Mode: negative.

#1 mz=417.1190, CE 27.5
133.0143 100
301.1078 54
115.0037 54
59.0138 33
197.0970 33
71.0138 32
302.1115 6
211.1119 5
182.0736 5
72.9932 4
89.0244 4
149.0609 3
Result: Ion formula probably C21H21O9-.
Peak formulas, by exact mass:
  59.0138 C2H3O2-
  71.0138 C3H3O2-
  115.0037 C4H3O4-
  133.0143 C4H5O5-
  197.0970 C14H13O-

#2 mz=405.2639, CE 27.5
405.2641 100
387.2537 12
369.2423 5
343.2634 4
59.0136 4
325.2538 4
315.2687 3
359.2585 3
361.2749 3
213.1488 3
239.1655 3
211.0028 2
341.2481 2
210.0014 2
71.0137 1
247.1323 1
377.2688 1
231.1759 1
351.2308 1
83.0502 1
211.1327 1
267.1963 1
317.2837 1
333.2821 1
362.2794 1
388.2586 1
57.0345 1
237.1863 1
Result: Precursor loses H2O to 387.2537, CO2 to 361.2749, CH2O2 to 359.2585, CH2O2 + H2O to 341.2481. By mass alone: 83.0502 C5H7O-, 71.0137 C3H3O2-, 59.0136 C2H3O2-, 57.0345 C3H5O-. Formula: undetermined. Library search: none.

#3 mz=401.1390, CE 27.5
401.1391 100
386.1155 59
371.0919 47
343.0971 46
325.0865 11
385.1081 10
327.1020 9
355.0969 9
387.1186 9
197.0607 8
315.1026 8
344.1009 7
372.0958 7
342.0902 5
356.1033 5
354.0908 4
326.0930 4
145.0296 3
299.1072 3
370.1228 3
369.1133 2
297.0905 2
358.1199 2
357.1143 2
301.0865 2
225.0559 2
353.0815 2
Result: Ion formula probably C25H21O5-.

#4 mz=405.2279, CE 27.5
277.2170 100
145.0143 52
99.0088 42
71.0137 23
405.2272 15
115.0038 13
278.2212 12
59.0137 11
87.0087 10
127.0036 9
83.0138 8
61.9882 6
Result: Ion formula probably C23H33O6-.
Peak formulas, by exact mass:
  59.0137 C2H3O2-
  71.0137 C3H3O2-
  83.0138 C4H3O2-
  87.0087 C3H3O3-
  99.0088 C4H3O3-
  115.0038 C4H3O4-
  127.0036 C5H3O4-
  145.0143 C5H5O5-
  405.2272 C23H33O6- precursor

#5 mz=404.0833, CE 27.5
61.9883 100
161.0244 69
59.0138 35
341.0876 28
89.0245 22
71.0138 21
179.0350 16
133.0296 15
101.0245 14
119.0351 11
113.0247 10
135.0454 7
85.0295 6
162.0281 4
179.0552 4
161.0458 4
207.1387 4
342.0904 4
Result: Ion formula probably C15H18NO12-.
Peak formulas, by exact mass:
  59.0138 C2H3O2-
  71.0138 C3H3O2-
  85.0295 C4H5O2-
  89.0245 C3H5O3-
  101.0245 C4H5O3-
  113.0247 C5H5O3-
  119.0351 C4H7O4-
  133.0296 C8H5O2-
  135.0454 C8H7O2-
  161.0244 C9H5O3-
  179.0350 C9H7O4-

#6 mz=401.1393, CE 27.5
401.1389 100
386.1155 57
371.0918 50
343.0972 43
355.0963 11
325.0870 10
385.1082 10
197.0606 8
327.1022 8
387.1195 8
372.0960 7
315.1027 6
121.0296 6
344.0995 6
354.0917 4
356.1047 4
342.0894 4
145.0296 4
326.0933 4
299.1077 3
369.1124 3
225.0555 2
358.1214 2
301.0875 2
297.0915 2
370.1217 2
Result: Ion formula probably C25H21O5-.

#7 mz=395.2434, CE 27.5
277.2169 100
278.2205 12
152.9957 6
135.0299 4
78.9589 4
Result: Ion formula probably C22H35O6-.

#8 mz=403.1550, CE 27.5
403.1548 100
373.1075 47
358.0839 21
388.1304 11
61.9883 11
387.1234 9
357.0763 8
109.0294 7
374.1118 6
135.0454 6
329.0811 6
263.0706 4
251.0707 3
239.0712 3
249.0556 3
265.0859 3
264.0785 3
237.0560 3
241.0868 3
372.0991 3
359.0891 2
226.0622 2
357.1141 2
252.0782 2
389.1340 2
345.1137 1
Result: Composition C25H23O5-; not identified further.

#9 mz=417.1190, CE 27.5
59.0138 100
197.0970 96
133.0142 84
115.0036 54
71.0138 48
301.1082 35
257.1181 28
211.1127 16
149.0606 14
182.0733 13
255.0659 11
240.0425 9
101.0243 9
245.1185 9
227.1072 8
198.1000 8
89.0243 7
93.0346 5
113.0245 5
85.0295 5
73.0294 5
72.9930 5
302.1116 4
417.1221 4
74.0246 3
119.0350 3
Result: C21H21O9-; most likely C21H22O9 as [M-H]-. No structure assigned.
Ranked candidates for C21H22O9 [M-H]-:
  Fenoprofen glucuronide, CC(C(=O)OC1OC(C(=O)O)C(O)C(O)C1O)c1cccc(Oc2ccccc2)c1, p=0.10
  none of these, p=0.90
Peak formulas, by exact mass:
  59.0138 C2H3O2-
  71.0138 C3H3O2-
  72.9930 C2HO3-
  73.0294 C3H5O2-
  85.0295 C4H5O2-
  89.0243 C3H5O3-
  93.0346 C6H5O-
  101.0243 C4H5O3-
  113.0245 C5H5O3-
  115.0036 C4H3O4-
  133.0142 C4H5O5-
  149.0606 C9H9O2-
  182.0733 C13H10O-•
  197.0970 C14H13O-
  211.1127 C15H15O-
  245.1185 C15H17O3-
  301.1082 C17H17O5-
  417.1221 C21H21O9- precursor

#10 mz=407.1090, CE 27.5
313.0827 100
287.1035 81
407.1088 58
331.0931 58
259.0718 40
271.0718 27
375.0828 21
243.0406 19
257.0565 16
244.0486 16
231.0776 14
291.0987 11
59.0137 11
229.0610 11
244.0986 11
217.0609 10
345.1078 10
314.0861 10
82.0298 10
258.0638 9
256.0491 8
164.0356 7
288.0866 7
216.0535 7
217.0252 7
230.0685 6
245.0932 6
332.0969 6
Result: C18H19N2O9-; most likely C18H20N2O9 as [M-H]-. No structure assigned.

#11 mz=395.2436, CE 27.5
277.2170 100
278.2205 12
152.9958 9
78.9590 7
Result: Ion formula probably C22H35O6-.

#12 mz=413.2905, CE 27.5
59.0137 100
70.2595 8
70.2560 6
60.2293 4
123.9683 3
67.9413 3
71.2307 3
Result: C23H41O6-; most likely C23H42O6 as [M-H]-. No structure assigned.
Peak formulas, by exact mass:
  59.0137 C2H3O2-

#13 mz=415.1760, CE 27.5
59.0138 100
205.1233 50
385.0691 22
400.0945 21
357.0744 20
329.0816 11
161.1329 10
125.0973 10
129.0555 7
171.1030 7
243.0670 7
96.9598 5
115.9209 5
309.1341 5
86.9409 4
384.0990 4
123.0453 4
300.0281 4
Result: Ion formula probably C23H27O7-.
Peak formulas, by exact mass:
  59.0138 C2H3O2-
  125.0973 C8H13O-
  129.0555 C6H9O3-
  171.1030 C9H15O3-
  205.1233 C13H17O2-
  243.0670 C14H11O4-

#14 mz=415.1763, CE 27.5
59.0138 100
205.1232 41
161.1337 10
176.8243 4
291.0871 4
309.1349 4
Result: Ion formula probably C23H27O7-.
Peak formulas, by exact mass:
  59.0138 C2H3O2-
  161.1337 C12H17-
  205.1232 C13H17O2-

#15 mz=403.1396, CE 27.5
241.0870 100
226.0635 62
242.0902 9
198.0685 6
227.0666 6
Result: Tentatively Desoxyrhaponticin, COc1ccc(C=Cc2cc(O)cc(OC3OC(CO)C(O)C(O)C3O)c2)cc1 or a related isomer (C21H24O8, [M-H]-).
Ranked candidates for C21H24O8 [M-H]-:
  Desoxyrhaponticin, COc1ccc(C=Cc2cc(O)cc(OC3OC(CO)C(O)C(O)C3O)c2)cc1, p=0.07
  Pinostilbenoside, COc1cc(O)cc(C=Cc2ccc(OC3OC(CO)C(O)C(O)C3O)cc2)c1, p=0.03
  none of these, p=0.90
Peak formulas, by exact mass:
  226.0635 C14H10O3-•
  241.0870 C15H13O3-

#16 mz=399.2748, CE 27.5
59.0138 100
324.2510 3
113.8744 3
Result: C22H39O6-; most likely C22H40O6 as [M-H]-. No structure assigned.
Peak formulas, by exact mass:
  59.0138 C2H3O2-

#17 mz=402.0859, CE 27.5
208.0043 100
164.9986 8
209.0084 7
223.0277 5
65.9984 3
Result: C19H17ClN3O5-; most likely C19H18ClN3O5 as [M-H]-. No structure assigned. Likely class: Benzene and substituted derivatives.
Peak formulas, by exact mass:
  223.0277 C10H8ClN2O2-

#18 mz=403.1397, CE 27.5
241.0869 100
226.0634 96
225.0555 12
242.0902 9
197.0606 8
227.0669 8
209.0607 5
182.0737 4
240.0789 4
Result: Tentatively Desoxyrhaponticin, COc1ccc(C=Cc2cc(O)cc(OC3OC(CO)C(O)C(O)C3O)c2)cc1 or a related isomer (C21H24O8, [M-H]-).
Ranked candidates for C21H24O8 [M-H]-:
  Desoxyrhaponticin, COc1ccc(C=Cc2cc(O)cc(OC3OC(CO)C(O)C(O)C3O)c2)cc1, p=0.07
  Pinostilbenoside, COc1cc(O)cc(C=Cc2ccc(OC3OC(CO)C(O)C(O)C3O)cc2)c1, p=0.03
  none of these, p=0.90
Peak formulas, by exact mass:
  197.0606 C13H9O2-
  209.0607 C14H9O2-
  225.0555 C14H9O3-
  226.0634 C14H10O3-•
  241.0869 C15H13O3-

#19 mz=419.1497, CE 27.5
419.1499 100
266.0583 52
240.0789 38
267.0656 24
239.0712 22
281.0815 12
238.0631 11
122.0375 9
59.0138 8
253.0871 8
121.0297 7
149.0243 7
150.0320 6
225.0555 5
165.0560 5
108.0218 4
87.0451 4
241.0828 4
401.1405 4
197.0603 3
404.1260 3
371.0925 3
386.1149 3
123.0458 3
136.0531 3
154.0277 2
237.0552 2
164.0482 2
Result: Composition C25H23O6-; not identified further.

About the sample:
Organism listed for the study: Bletilla striata
Instrument: Q Exactive
Dataset: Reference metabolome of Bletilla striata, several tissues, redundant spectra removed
